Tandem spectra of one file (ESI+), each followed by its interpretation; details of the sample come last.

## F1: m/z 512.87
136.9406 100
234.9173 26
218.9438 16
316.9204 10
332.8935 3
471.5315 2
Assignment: Likely inorganic or metal-containing ion. Observed at 14.8 min.

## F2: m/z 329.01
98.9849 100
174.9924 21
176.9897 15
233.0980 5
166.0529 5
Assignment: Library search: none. No confident formula. Observed at 13.7 min.

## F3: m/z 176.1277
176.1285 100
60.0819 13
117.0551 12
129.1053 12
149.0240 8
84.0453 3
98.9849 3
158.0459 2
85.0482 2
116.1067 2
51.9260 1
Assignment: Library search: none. No confident formula. By mass alone: 117.0551 C5H9O3+, 60.0819 C3H10N+. Observed at 10.6 min.

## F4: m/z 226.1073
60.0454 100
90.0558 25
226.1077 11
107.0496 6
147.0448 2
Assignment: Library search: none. No confident formula. By mass alone: 90.0558 C3H8NO2+, 60.0454 C2H6NO+. Observed at 9.0 min.

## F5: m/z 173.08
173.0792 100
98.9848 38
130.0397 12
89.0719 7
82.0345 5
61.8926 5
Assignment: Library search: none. No confident formula. By mass alone: 130.0397 C7H4N3+. Observed at 16.5 min.

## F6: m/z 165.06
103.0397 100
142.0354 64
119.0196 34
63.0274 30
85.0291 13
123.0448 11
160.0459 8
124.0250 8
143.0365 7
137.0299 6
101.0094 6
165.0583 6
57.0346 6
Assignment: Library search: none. No confident formula. By mass alone: 103.0397 C4H7O3+, 57.0346 C3H5O+. Observed at 10.1 min.

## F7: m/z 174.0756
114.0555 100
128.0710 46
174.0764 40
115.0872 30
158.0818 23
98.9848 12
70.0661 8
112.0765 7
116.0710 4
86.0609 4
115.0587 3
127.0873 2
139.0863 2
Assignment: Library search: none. No confident formula. By mass alone: 114.0555 C5H8NO2+, 112.0765 C6H10NO+, 70.0661 C4H8N+. Observed at 12.3 min.

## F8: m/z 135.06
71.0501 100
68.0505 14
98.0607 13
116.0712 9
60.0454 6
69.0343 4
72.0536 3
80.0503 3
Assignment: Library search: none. No confident formula. By mass alone: 71.0501 C4H7O+, 60.0454 C2H6NO+. Observed at 12.7 min.

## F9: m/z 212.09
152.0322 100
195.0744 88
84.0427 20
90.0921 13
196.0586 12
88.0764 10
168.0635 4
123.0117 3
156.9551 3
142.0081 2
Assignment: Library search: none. No confident formula. By mass alone: 90.0921 C4H12NO+, 88.0764 C4H10NO+. Observed at 11.7 min.

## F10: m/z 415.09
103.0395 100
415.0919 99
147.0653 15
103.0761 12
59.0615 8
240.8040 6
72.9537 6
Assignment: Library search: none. No confident formula. By mass alone: 103.0761 C5H11O2+, 103.0395 C4H7O3+, 59.0615 C2H7N2+. Observed at 9.7 min.

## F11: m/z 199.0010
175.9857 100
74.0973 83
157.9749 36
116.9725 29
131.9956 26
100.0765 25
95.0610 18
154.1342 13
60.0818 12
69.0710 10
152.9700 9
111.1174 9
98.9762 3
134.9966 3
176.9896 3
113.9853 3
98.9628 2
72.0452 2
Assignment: Likely metal adduct ion. Observed at 9.0 min.

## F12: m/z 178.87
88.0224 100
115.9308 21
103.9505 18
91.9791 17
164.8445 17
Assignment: Likely inorganic or metal-containing ion. Observed at 16.0 min.

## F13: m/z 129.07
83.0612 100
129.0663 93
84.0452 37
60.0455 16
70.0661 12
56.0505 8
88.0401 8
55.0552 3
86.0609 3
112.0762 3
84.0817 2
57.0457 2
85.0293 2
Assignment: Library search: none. No confident formula. Observed at 10.5 min.

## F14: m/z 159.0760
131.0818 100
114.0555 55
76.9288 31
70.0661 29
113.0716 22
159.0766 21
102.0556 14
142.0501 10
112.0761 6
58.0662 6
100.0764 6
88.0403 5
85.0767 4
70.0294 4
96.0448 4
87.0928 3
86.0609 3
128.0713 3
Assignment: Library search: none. No confident formula. By mass alone: 142.0501 C6H8NO3+, 131.0818 C5H11N2O2+, 114.0555 C5H8NO2+, 113.0716 C5H9N2O+, 102.0556 C4H8NO2+, 100.0764 C5H10NO+, 88.0403 C3H6NO2+, 70.0661 C4H8N+, 58.0662 C3H8N+. Commonly read as 70.0661 (proline immonium), though other structures fit. Observed at 10.4 min.

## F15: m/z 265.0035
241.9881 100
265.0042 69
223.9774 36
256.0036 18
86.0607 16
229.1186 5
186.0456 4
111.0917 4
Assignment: Reads as iron adduct ion (FeC10H11NO4+). Observed at 14.1 min.

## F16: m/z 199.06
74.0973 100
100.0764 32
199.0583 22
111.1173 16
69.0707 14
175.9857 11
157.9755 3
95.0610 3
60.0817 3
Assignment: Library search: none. No confident formula. By mass alone: 69.0707 C5H9+. Observed at 13.2 min.

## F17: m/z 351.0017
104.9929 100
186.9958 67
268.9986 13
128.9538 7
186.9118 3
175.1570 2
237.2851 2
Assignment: Reads as salt cluster ion (C8H12O8Na5+). Observed at 16.5 min.

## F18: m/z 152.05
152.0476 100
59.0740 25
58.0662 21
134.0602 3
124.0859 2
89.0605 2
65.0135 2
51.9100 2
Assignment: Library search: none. No confident formula. By mass alone: 89.0605 C4H9O2+, 58.0662 C3H8N+. Observed at 11.3 min.

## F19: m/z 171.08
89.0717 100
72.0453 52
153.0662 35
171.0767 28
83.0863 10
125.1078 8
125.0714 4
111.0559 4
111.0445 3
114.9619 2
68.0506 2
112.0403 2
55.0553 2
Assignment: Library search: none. No confident formula. By mass alone: 83.0863 C6H11+. Observed at 11.3 min.

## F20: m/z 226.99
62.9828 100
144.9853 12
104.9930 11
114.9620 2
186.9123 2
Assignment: Likely inorganic or metal-containing ion. Observed at 16.5 min.

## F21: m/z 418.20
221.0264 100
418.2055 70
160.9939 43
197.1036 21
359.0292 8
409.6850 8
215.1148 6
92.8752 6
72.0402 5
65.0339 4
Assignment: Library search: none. No confident formula. Observed at 13.5 min.

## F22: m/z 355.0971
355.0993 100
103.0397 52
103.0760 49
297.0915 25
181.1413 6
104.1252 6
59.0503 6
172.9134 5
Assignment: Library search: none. No confident formula. By mass alone: 103.0760 C5H11O2+, 103.0397 C4H7O3+, 59.0503 C3H7O+. Observed at 10.0 min.

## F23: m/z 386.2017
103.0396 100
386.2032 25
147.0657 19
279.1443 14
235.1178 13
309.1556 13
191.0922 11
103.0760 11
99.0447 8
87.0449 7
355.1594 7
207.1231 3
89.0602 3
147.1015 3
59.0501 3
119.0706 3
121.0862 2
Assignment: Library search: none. No confident formula. By mass alone: 103.0760 C5H11O2+, 103.0396 C4H7O3+, 99.0447 C5H7O2+, 87.0449 C4H7O2+. Observed at 9.8 min.

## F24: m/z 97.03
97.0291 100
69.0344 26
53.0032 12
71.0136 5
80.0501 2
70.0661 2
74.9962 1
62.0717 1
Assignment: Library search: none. No confident formula. By mass alone: 71.0136 C3H3O2+, 69.0344 C4H5O+. Observed at 10.3 min.

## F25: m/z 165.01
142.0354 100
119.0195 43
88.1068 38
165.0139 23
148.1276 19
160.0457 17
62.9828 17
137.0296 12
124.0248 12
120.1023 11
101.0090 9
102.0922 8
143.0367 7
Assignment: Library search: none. No confident formula. Observed at 8.9 min.

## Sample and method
Source: Mycobacterium_sp
Instrument: Q Exactive
Preparation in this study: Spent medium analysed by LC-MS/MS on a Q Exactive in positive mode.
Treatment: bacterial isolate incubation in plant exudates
Strain: URHB0044
Material: spent medium
Method: Q Exactive, positive mode, LC-MS/MS
Title: Avena isolates exudates uptake
Accession: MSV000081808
